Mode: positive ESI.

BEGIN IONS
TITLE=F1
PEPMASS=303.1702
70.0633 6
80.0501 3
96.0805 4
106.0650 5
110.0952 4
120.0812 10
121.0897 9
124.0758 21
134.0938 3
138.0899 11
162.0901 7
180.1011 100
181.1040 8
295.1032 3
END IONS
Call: Tentative composition C17H23N2O3+. Confidence 0.53. RT 3.4 min.
Assigned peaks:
180.1011: C10H14NO2+
162.0901: C10H12NO+
138.0899: C8H12NO+
124.0758: C7H10NO+
120.0812: C8H10N+
106.0650: C7H8N+

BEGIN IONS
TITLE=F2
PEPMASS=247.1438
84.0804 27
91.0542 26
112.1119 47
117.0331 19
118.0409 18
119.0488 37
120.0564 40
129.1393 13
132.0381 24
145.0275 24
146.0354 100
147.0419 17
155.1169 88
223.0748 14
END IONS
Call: Tentative formulas, best first: C14H19N2O2+ (score 0.64, explains 68%). Assuming C14H19N2O2+: assigned ions: 155.1169 C8H15N2O+, 145.0275 C9H5O2+, 119.0488 C8H7O+, 117.0331 C8H5O+, 112.1119 C7H14N+, 91.0542 C7H7+, 84.0804 C5H10N+. RT 3.0 min.

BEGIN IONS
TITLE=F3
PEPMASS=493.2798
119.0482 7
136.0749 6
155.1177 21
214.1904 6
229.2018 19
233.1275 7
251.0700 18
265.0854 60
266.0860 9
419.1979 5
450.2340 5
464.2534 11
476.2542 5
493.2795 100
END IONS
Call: Tentatively O=C1C2c3cc(ccc3OC2c2ccc(O)cc2)C2CC(O)=NCCCN1CCCCNCCCN2 or a related isomer (C28H36N4O4, [M+H]+). Confidence 0.51. RT 3.0 min.
Possible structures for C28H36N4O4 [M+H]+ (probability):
O=C1C2c3cc(ccc3OC2c2ccc(O)cc2)C2CC(O)=NCCCN1CCCCNCCCN2 0.35
O=C1CC2NCCCNCCCCN(CCCN1)C(=O)C=Cc1ccc(O)c(c1)Oc1ccc2cc1 0.12
O=C1CC2NCCCNCCCCN(CCCN1)C(=O)C1c3c(cccc32)OC1c1ccc(O)cc1 0.11
O=C1CC2NCCCCNCCCN(CCCN1)C(=O)C1c3cc2ccc3OC1c1ccc(O)cc1 0.06
not listed 0.36
Assigned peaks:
493.2795: C28H37N4O4+ (precursor)
476.2542: C28H34N3O4+
464.2534: C27H34N3O4+
265.0854: C17H13O3+
251.0700: C16H11O3+
233.1275: C13H17N2O2+
229.2018: C11H25N4O+
214.1904: C11H24N3O+
155.1177: C8H15N2O+
136.0749: C8H10NO+
119.0482: C8H7O+

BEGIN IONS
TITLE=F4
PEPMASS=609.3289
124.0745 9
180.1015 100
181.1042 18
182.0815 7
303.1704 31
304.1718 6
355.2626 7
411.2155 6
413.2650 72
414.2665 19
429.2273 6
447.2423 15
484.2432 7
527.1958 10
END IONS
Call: Likely formula C33H44N4O7 ([M+H]+, ion C33H45N4O7+). Class: Tetrapyrroles and derivatives. This scan alone may not settle the call. Confidence 0.79. RT 4.6 min.
Possible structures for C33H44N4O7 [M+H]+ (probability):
CCC1=C(C)C(Cc2[nH]c(Cc3[nH]c(CC4NC(=O)C(C)=C4CCO)c(C)c3CCC(=O)O)c(CCC(=O)O)c2C)NC1=O 0.22
CC=C1C(=O)NC(Cc2[nH]c(Cc3[nH]c(=CC4NC(=O)C(C)C4CC)c(=CO)c3CCC(=O)O)c(CCC(=O)O)c2C)C1C 0.03
CCC1C(=O)NC(Cc2[nH]c(Cc3[nH]c(C=C4NC(=O)C(C)C4CC)c(C)c3CCC(=O)O)c(CCC(=O)O)c2C)C1=CO 0.03
not listed 0.72
Assigned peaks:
484.2432: C26H34N3O6+
447.2423: C31H31N2O+
411.2155: C25H31O5+
355.2626: C24H35O2+
303.1704: C17H23N2O3+
180.1015: C10H14NO2+
124.0745: C7H10NO+

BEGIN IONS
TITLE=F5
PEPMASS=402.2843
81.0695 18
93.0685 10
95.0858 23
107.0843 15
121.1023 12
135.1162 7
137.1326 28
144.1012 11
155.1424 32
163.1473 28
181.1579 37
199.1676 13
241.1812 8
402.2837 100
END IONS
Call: Likely formula C21H39NO6 ([M+H]+, ion C21H40NO6+). Confidence 0.89. RT 4.5 min.
Assigned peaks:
402.2837: C21H40NO6+ (precursor)
199.1676: C12H23O2+
181.1579: C12H21O+
163.1473: C12H19+
155.1424: C10H19O+
144.1012: C7H14NO2+
137.1326: C10H17+
135.1162: C10H15+
107.0843: C8H11+
95.0858: C7H11+
93.0685: C7H9+
81.0695: C6H9+

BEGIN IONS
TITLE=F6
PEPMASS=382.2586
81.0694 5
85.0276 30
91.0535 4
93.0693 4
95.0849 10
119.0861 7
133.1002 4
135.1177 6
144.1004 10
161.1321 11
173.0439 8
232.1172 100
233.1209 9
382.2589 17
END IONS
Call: Likely formula C21H35NO5 ([M+H]+, ion C21H36NO5+). Class: Fatty Acyls. Confidence 0.77. RT 4.9 min.
Assigned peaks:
382.2589: C21H36NO5+ (precursor)
232.1172: C10H18NO5+
173.0439: C7H9O5+
161.1321: C12H17+
144.1004: C7H14NO2+
133.1002: C10H13+
95.0849: C7H11+
93.0693: C7H9+
85.0276: C4H5O2+
81.0694: C6H9+

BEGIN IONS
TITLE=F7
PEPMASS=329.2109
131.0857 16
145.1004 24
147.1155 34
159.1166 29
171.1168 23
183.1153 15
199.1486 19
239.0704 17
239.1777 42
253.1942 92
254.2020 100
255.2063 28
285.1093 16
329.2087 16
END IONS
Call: Tentative composition C21H29O3+. Class: Steroids and steroid derivatives. Confidence 0.90. RT 3.9 min.
Assigned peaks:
329.2087: C21H29O3+ (precursor)
254.2020: C19H26+•
253.1942: C19H25+
239.1777: C18H23+
183.1153: C14H15+
171.1168: C13H15+
159.1166: C12H15+
147.1155: C11H15+
145.1004: C11H13+
131.0857: C10H11+

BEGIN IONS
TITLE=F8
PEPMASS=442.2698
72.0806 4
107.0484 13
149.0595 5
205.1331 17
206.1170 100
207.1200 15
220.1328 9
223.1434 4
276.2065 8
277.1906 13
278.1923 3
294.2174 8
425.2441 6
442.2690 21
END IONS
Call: Likely formula C25H35N3O4 ([M+H]+, ion C25H36N3O4+). Class: Phenols. Confidence 0.88. RT 3.1 min.
Possible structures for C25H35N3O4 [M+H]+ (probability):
NCCCCN(CCCNC(=O)CCc1ccc(O)cc1)C(=O)CCc1ccc(O)cc1 (in silico) 0.11
O=C(CCc1ccc(O)cc1)NCCCCNCCCNC(=O)CCc1ccc(O)cc1 (in silico) 0.05
not listed 0.84
Assigned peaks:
442.2690: C25H36N3O4+ (precursor)
277.1906: C16H25N2O2+
276.2065: C16H26N3O+
220.1328: C13H18NO2+
206.1170: C12H16NO2+
205.1331: C12H17N2O+
149.0595: C9H9O2+
107.0484: C7H7O+
72.0806: C4H10N+

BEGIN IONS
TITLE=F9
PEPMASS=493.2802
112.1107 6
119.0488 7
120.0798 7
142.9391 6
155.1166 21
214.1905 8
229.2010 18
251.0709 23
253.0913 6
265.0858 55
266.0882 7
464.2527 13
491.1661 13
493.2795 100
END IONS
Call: Tentatively O=C1CC2NCCCNCCCCN(CCCN1)C(=O)C1c3c(cccc32)OC1c1ccc(O)cc1 or a related isomer (C28H36N4O4, [M+H]+). Confidence 0.51. RT 2.9 min.
Possible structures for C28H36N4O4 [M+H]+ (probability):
O=C1C2c3cc(ccc3OC2c2ccc(O)cc2)C2CC(O)=NCCCN1CCCCNCCCN2 0.27
O=C1CC2NCCCNCCCCN(CCCN1)C(=O)C=Cc1ccc(O)c(c1)Oc1ccc2cc1 0.15
O=C1CC2NCCCNCCCCN(CCCN1)C(=O)C1c3c(cccc32)OC1c1ccc(O)cc1 0.14
not listed 0.44
Assigned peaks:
493.2795: C28H37N4O4+ (precursor)
464.2527: C27H34N3O4+
265.0858: C17H13O3+
253.0913: C10H13N4O4+
229.2010: C11H25N4O+
214.1905: C11H24N3O+
155.1166: C8H15N2O+
120.0798: C8H10N+
119.0488: C8H7O+
112.1107: C7H14N+

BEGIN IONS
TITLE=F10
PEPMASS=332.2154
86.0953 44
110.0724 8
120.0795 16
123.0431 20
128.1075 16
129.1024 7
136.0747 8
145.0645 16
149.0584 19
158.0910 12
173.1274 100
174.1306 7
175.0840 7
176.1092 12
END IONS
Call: By mass alone: 158.0910 C6H12N3O2+, 129.1024 C6H13N2O+, 120.0795 C8H10N+, 86.0953 C5H12N+. RT 2.9 min.

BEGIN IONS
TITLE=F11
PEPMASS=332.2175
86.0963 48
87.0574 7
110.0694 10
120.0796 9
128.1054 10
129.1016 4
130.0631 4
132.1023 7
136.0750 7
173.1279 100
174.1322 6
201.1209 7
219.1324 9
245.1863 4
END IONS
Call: Likely formula C15H29N3O5 ([M+H]+, ion C15H30N3O5+). Class: Carboxylic acids and derivatives. This scan alone may not settle the call. Confidence 0.90. RT 3.0 min.
Possible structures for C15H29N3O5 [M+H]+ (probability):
Ser-Leu-Leu, CC(C)CC(NC(=O)C(CC(C)C)NC(=O)C(N)CO)C(=O)O 0.06
Ser-Leu-Ile, CCC(C)C(NC(=O)C(CC(C)C)NC(=O)C(N)CO)C(=O)O 0.04
Ser-Ile-Ile, CCC(C)C(NC(=O)C(NC(=O)C(N)CO)C(C)CC)C(=O)O 0.04
Ser-Ile-Leu, CCC(C)C(NC(=O)C(N)CO)C(=O)NC(CC(C)C)C(=O)O 0.03
not listed 0.83
Assigned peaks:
219.1324: C9H19N2O4+
173.1279: C8H17N2O2+
136.0750: C8H10NO+
132.1023: C6H14NO2+
120.0796: C8H10N+
86.0963: C5H12N+

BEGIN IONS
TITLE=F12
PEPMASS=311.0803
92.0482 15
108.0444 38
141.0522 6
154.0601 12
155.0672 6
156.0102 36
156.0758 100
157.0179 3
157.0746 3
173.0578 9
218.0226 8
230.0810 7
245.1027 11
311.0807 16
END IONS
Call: [M+H]+ of C12H14N4O4S, probably Sulfadimethoxine, COc1cc(NS(=O)(=O)c2ccc(N)cc2)nc(OC)n1. Class: Benzene and substituted derivatives. Confidence 0.78. RT 3.9 min.
Possible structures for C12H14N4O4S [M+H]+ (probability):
Sulfadimethoxine, COc1cc(NS(=O)(=O)c2ccc(N)cc2)nc(OC)n1 0.78
sulphamoprine, COc1cc(OC)nc(NS(=O)(=O)c2ccc(N)cc2)n1 0.09
Sulfadoxine, COc1ncnc(NS(=O)(=O)c2ccc(N)cc2)c1OC 0.05
not listed 0.08
Assigned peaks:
311.0807: C12H15N4O4S+ (precursor)
245.1027: C12H13N4O2+
218.0226: C6H8N3O4S+ (*S(=O)(=O)Nc1cc(OC)nc(OC)n1)
156.0758: C6H10N3O2+ (*Nc1cc(OC)nc(OC)n1)
156.0102: C6H6NO2S+ (*S(=O)(=O)c1ccc(N)cc1)
154.0601: C6H8N3O2+ (*Nc1cc(OC)nc(OC)n1)
108.0444: C6H6NO+
92.0482: C6H6N+ (*c1ccc(N)cc1)

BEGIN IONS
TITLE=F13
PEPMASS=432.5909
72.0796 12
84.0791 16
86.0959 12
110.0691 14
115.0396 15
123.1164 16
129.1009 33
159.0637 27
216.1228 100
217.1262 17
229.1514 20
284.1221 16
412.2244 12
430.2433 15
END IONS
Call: By mass alone: 123.1164 C9H15+, 86.0959 C5H12N+. RT 3.4 min.

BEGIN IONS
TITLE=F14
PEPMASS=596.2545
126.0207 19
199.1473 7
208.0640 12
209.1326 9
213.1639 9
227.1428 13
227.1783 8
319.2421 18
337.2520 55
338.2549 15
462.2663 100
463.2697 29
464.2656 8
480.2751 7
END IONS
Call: Tentatively 3-Sulfocholyltaurine, CC(CCC(=O)NCCS(=O)(=O)O)C1CCC2C3C(O)CC4CC(OS(=O)(=O)O)CCC4(C)C3CC(O)C12C or a related isomer (C26H45NO10S2, [M+H]+). Class: Steroids and steroid derivatives. Confidence 0.53. RT 3.9 min.
Possible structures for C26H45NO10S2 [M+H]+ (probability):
3-Sulfocholyltaurine, CC(CCC(=O)NCCS(=O)(=O)O)C1CCC2C3C(O)CC4CC(OS(=O)(=O)O)CCC4(C)C3CC(O)C12C 0.40
CC(CCC(=O)NCCS(=O)(=O)O)C1CCC2C3C(OS(=O)(=O)O)CC4CC(O)CCC4(C)C3CC(O)C12C 0.13
CC(CCC(=O)NCCS(=O)(=O)O)C1CCC2C3C(OS(=O)(=O)O)C(O)C4CC(O)CCC4(C)C3CCC12C 0.06
not listed 0.41
Assigned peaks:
464.2656: C22H42NO7S+
462.2663: C22H40NO9+
337.2520: C24H33O+
319.2421: C24H31+
227.1783: C17H23+
227.1428: C16H19O+
199.1473: C15H19+
126.0207: C2H8NO3S+

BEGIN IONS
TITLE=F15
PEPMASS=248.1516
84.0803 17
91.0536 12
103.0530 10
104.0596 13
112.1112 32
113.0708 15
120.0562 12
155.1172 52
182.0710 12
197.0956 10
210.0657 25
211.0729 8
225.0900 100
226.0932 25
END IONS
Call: By mass alone: 155.1172 C8H15N2O+, 113.0708 C5H9N2O+, 112.1112 C7H14N+, 84.0803 C5H10N+. RT 2.8 min.

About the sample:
Organism: Mus musculus
MS platform: maXis
Health: unhealthy (Salmonella infected)
Treatment: Salmonella infection
Sex: female
Extract: 50% methanol
Method: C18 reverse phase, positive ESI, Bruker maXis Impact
Material: feces
Time: day 15
Title: SEED - Mouse Fecal Samples
